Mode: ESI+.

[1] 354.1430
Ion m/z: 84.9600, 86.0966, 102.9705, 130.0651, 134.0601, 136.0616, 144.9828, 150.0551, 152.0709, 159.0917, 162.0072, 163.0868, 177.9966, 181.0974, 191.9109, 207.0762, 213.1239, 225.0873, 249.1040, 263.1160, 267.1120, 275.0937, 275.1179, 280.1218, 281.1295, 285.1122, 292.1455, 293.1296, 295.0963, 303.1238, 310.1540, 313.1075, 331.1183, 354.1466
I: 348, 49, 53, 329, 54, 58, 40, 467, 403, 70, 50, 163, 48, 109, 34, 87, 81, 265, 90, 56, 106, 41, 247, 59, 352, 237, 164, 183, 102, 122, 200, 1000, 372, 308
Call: Best ion formula, uncertain: C19H20N3O4+. A better scan would help confirm this. Estimated probability 0.69. tR 130 s.
Candidates for C19H19N3O4 [M+H]+, with the chance of each: Cc1ncc(CO)c(C2NC(C(=O)O)Cc3c2[nH]c2ccccc32)c1O (29%); Cc1ncc(CO)c(C=NC(Cc2c[nH]c3ccccc23)C(=O)O)c1O (6%); something else (65%)
Peak assignments: 354.1466: C19H20N3O4+ precursor; 313.1075: C16H15N3O4+•; 310.1540: C18H20N3O2+ (CO2 lost); 295.0963: C18H15O4+ (CH5N3 lost); 293.1296: C18H17N2O2+ (CH3NO2 lost); 292.1455: C18H18N3O+ (CH2O3 lost); 285.1122: C17H17O4+ (C2H3N3 lost); 281.1295: C17H17N2O2+ (C2H3NO2 lost); 275.1179: C18H15N2O+ (CH5NO3 lost); 267.1120: C16H15N2O2+ (C3H5NO2 lost); 225.0873: C10H13N2O4+; 207.0762: C10H11N2O3+; 181.0974: C9H13N2O2+; 163.0868: C9H11N2O+; 159.0917: C10H11N2+; 152.0709: C8H10NO2+; 150.0551: C8H8NO2+; 134.0601: C8H8NO+; 130.0651: C9H8N+; 86.0966: C5H12N+

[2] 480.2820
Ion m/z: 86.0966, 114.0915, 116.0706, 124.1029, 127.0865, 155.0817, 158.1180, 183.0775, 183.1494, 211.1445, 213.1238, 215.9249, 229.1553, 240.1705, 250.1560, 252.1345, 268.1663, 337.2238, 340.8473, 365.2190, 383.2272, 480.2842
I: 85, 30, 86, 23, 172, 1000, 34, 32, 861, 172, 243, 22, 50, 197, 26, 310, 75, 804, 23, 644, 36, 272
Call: Tentatively CCC(C)C(NC(=O)C1CCCN1C(=O)CNC(=O)C1CCCN1)C(=O)N1CCCC1C(=O)O or a related isomer (C23H37N5O6, [M+H]+). Likely class: Polypeptides. Estimated probability 0.57. tR 131 s.
Candidates for C23H37N5O6 [M+H]+, with the chance of each: CCC(C)C(NC(=O)C1CCCN1C(=O)CNC(=O)C1CCCN1)C(=O)N1CCCC1C(=O)O (57%); CC(C)CC(NC(=O)C1CCCN1C(=O)CNC(=O)C1CCCN1)C(=O)N1CCCC1C(=O)O (in silico) (3%); something else (40%)
Peak assignments: 480.2842: C23H38N5O6+ precursor; 365.2190: C18H29N4O4+; 337.2238: C17H29N4O3+; 268.1663: C13H22N3O3+; 252.1345: C12H18N3O3+; 240.1705: C12H22N3O2+; 229.1553: C11H21N2O3+; 213.1238: C10H17N2O3+; 211.1445: C11H19N2O2+; 183.1494: C10H19N2O+; 155.0817: C7H11N2O2+; 127.0865: C6H11N2O+; 116.0706: C5H10NO2+; 86.0966: C5H12N+

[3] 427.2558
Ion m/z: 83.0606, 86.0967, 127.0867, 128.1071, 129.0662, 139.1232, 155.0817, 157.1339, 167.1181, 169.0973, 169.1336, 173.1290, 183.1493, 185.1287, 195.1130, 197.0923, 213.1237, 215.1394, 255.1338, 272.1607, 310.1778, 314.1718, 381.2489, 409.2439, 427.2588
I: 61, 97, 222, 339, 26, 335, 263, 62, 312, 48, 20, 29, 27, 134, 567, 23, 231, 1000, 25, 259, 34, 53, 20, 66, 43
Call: Likely formula C20H34N4O6 ([M+H]+, ion C20H35N4O6+). Estimated probability 0.81. tR 131 s.
Peak assignments: 427.2588: C20H35N4O6+ precursor; 409.2439: C20H33N4O5+ (H2O lost); 314.1718: C14H24N3O5+; 272.1607: C12H22N3O4+; 215.1394: C10H19N2O3+; 213.1237: C10H17N2O3+; 195.1130: C10H15N2O2+; 185.1287: C9H17N2O2+; 169.0973: C8H13N2O2+; 167.1181: C9H15N2O+; 157.1339: C8H17N2O+; 155.0817: C7H11N2O2+; 139.1232: C8H15N2+; 128.1071: C7H14NO+; 127.0867: C6H11N2O+; 86.0967: C5H12N+; 83.0606: C4H7N2+

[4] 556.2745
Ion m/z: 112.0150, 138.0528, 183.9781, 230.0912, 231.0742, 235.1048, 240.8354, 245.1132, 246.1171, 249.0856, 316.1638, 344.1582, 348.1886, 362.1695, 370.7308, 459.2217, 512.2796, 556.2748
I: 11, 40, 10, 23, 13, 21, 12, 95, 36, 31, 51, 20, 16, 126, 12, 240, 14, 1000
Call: Best ion formula, uncertain: C26H39N5NaO7+. Estimated probability 0.73. tR 138 s.
Peak assignments: 556.2748: C26H39N5NaO7+ precursor; 459.2217: C21H32N4NaO6+ (C5H7NO lost); 362.1695: C16H25N3NaO5+; 316.1638: C15H23N3NaO3+; 249.0856: C10H14N2NaO4+; 245.1132: C10H17N2O5+; 231.0742: C10H12N2NaO3+; 138.0528: C5H9NNaO2+

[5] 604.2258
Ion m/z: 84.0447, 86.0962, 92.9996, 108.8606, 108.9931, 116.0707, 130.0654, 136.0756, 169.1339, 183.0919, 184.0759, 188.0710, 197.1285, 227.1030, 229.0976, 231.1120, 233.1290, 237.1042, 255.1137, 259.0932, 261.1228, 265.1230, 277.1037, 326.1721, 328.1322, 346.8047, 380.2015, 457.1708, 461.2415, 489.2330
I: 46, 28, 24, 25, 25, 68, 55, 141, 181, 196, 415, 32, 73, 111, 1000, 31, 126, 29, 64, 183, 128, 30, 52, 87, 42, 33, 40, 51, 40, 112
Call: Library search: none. Formula: undetermined. Small ions: 169.1339 C9H17N2O+, 130.0654 C9H8N+, 116.0707 C5H10NO2+. tR 144 s.

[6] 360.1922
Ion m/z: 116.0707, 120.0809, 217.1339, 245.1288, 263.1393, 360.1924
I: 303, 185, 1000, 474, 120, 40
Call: Likely Pro-Phe-Pro, O=C(NC(Cc1ccccc1)C(=O)N1CCCC1C(=O)O)C1CCCN1 or a close isomer (C19H25N3O4, [M+H]+). Likely class: Polypeptides. Estimated probability 0.74. tR 146 s.
Candidates for C19H25N3O4 [M+H]+, with the chance of each: Pro-Phe-Pro, O=C(NC(Cc1ccccc1)C(=O)N1CCCC1C(=O)O)C1CCCN1 (74%); Phe-Pro-Pro, NC(Cc1ccccc1)C(=O)N1CCCC1C(=O)N1CCCC1C(=O)O (8%); something else (18%)
Peak assignments: 360.1924: C19H26N3O4+ precursor; 263.1393: C14H19N2O3+ (C5H7NO lost); 245.1288: C14H17N2O2+; 217.1339: C13H17N2O+; 120.0809: C8H10N+; 116.0707: C5H10NO2+

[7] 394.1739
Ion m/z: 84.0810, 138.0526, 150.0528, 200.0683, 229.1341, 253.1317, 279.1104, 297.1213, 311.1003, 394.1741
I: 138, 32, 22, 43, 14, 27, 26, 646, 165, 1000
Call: Likely formula C20H25N3O4 ([M+Na]+, ion C20H25N3NaO4+). Estimated probability 0.82. tR 146 s.
Peak assignments: 394.1741: C20H25N3NaO4+ precursor; 311.1003: C15H16N2NaO4+ (C5H9N lost); 297.1213: C15H18N2NaO3+ (C5H7NO lost); 279.1104: C15H16N2NaO2+; 253.1317: C14H18N2NaO+; 200.0683: C10H11NNaO2+; 138.0526: C5H9NNaO2+; 84.0810: C5H10N+

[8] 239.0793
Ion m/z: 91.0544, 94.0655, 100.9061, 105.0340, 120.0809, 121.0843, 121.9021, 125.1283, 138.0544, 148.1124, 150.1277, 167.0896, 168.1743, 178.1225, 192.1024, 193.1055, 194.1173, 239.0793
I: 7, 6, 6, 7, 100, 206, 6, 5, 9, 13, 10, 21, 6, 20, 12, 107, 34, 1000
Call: Composition C12H12N2NaO2+; not identified further. Another ion of the same compound would help confirm this. tR 147 s.

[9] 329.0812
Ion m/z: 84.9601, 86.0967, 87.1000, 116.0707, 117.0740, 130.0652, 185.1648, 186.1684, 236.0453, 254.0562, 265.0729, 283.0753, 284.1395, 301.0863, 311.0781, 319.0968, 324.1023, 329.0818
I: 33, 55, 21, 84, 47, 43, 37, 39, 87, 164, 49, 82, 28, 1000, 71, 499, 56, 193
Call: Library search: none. Formula: undetermined. Losses from the precursor: CO to 301.0863. Small ions: 116.0707 C5H10NO2+, 86.0967 C5H12N+. tR 147 s.

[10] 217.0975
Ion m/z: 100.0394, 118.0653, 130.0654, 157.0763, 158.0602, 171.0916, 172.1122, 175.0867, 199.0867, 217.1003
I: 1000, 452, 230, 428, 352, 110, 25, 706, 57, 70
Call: Likely N-Acetyl-beta-oxotryptamine, CC(=O)NCC(=O)c1c[nH]c2ccccc12 (C12H12N2O2, [M+H]+). Likely class: Indoles and derivatives. Estimated probability 0.71. tR 148 s.
Candidates for C12H12N2O2 [M+H]+, with the chance of each: N-Acetyl-beta-oxotryptamine, CC(=O)NCC(=O)c1c[nH]c2ccccc12 (71%); N-[(1S)-1-(1H-indol-3-yl)-2-oxoethyl]acetamide, CC(=O)NC(C=O)c1c[nH]c2ccccc12 (4%); something else (25%)
Peak assignments: 199.0867: C12H11N2O+ (H2O lost); 175.0867: C10H11N2O+ (C2H2O lost); 171.0916: C11H11N2+ (CH2O2 lost); 158.0602: C10H8NO+ (C2H5NO lost); 157.0763: C10H9N2+ (C2H4O2 lost); 130.0654: C9H8N+ indolylmethyl (quinolinium); 118.0653: C8H8N+ (C4H5NO2 lost); 100.0394: C4H6NO2+

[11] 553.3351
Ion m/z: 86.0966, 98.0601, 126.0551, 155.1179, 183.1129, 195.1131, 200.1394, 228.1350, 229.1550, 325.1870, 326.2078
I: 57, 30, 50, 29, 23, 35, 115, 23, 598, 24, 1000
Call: Tentatively CCC(C)C(NC(=O)C(N)CC(N)=O)C(=O)N1CCCC1C(=O)N1CCCC1C(=O)NC(CC(C)C)C(=O)O or a related isomer (C26H44N6O7, [M+H]+). Likely class: Polypeptides. Estimated probability 0.53. tR 150 s.
Candidates for C26H44N6O7 [M+H]+, with the chance of each: CCC(C)C(NC(=O)C(N)CC(N)=O)C(=O)N1CCCC1C(=O)N1CCCC1C(=O)NC(CC(C)C)C(=O)O (30%); CCC(C)C(NC(=O)C1CCCN1C(=O)C1CCCN1C(=O)C(NC(=O)C(N)CC(N)=O)C(C)CC)C(=O)O (in silico) (10%); something else (60%)
Peak assignments: 326.2078: C16H28N3O4+; 229.1550: C11H21N2O3+; 200.1394: C9H18N3O2+; 126.0551: C6H8NO2+; 86.0966: C5H12N+

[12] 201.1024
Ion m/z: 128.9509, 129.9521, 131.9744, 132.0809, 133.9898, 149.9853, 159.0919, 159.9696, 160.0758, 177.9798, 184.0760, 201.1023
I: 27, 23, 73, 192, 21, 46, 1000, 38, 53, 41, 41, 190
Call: Best ion formula, uncertain: C12H13N2O+. A better scan would help confirm this. Estimated probability 0.75. tR 152 s.
Candidates for C12H14N2O2 [M+H-H2O]+, with the chance of each: N-Acetylserotonin, CC(=O)NCCc1c[nH]c2ccc(O)cc12 (30%); something else (70%)
Peak assignments: 201.1023: C12H13N2O+ precursor; 184.0760: C12H10NO+ (NH3 lost); 160.0758: C10H10NO+ (C2H3N lost); 159.0919: C10H11N2+ (C2H2O lost); 132.0809: C9H10N+ (C3H3NO lost)

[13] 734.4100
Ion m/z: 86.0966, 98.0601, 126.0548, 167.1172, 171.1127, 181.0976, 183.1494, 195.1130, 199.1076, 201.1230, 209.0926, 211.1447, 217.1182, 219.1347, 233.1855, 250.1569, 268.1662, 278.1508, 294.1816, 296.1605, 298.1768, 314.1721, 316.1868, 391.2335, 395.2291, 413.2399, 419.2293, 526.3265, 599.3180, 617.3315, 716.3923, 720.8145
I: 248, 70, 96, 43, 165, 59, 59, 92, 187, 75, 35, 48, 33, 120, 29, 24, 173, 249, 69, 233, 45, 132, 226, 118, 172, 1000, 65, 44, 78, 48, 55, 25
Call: Best ion formula, uncertain: C35H56N7O10+. Estimated probability 0.55. tR 155 s.
Peak assignments: 599.3180: C30H43N6O7+; 296.1605: C14H22N3O4+; 294.1816: C15H24N3O3+; 278.1508: C14H20N3O3+; 268.1662: C13H22N3O3+; 211.1447: C11H19N2O2+; 201.1230: C9H17N2O3+; 199.1076: C9H15N2O3+; 195.1130: C10H15N2O2+; 183.1494: C10H19N2O+; 181.0976: C9H13N2O2+; 171.1127: C8H15N2O2+; 167.1172: C9H15N2O+; 126.0548: C6H8NO2+; 98.0601: C5H8NO+; 86.0966: C5H12N+

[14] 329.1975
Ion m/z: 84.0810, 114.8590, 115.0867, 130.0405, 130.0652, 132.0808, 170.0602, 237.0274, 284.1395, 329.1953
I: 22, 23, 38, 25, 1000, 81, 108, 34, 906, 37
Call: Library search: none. Ranked ion formulas (unconfirmed): C18H25N4O2+ (score 0.84, explains 90%). Top candidate: [M+H]+ of C18H24N4O2. Assuming C18H25N4O2+: assigned ions: 284.1395 C16H18N3O2+, 170.0602 C11H8NO+, 132.0808 C9H10N+, 130.0652 C9H8N+. Losses from the precursor: C2H7N to 284.1395. tR 155 s.

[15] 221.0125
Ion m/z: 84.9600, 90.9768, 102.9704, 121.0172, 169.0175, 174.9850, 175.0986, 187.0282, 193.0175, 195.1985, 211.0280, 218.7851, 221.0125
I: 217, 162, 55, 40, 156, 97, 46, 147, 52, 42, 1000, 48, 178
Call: Likely calcium adduct ion: CaC9H9O4+. Estimated probability 0.63. tR 157 s.

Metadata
Organism or sample type: Bacillus subtilis
Mass spectrometer: Q Exactive
Project: Bacillus-Fungus interaction IV
Repository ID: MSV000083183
